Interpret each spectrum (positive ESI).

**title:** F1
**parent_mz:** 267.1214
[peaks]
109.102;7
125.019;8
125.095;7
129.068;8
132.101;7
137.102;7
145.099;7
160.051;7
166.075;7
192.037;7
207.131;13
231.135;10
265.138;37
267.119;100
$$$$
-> Best ion formula, uncertain: C14H19O5+. This scan alone may not settle the call. RT = 199 s

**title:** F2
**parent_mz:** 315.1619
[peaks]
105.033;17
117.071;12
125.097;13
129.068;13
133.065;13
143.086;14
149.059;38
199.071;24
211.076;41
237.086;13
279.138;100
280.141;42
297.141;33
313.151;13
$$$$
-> Best ion formula, uncertain: C19H23O4+. (p = 0.73). RT = 205 s.
Ranked candidates for C19H22O4 [M+H]+: Oc1ccc2cc1-c1cc(ccc1O)CCC(O)CC(O)CC2, p=0.15; Cryptofolione, O=C1C=CCC(C=CCC(O)CC(O)C=Cc2ccccc2)O1, p=0.05; not listed, p=0.80
Annotated peaks: 105.033 = C7H5O+; 125.097 = C8H13O+; 129.068 = C10H9+; 133.065 = C9H9O+; 143.086 = C11H11+; 149.059 = C9H9O2+; 211.076 = C14H11O2+; 279.138 = C19H19O2+

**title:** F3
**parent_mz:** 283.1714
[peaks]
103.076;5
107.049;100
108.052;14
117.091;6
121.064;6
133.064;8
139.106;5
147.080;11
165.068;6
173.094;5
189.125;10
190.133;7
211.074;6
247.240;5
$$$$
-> Best ion formula, uncertain: C19H23O2+. (p = 0.82). RT = 215 s.
Annotated peaks: 103.076 = C5H11O2+; 107.049 = C7H7O+; 117.091 = C6H13O2+; 121.064 = C8H9O+; 133.064 = C9H9O+; 147.080 = C10H11O+; 165.068 = C13H9+; 173.094 = C12H13O+; 189.125 = C13H17O+; 211.074 = C14H11O2+

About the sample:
Organism or sample type: Homo sapiens
MS platform: maXis
Preparation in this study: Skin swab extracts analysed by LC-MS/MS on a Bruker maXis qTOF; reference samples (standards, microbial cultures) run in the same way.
Material: skin swab
Data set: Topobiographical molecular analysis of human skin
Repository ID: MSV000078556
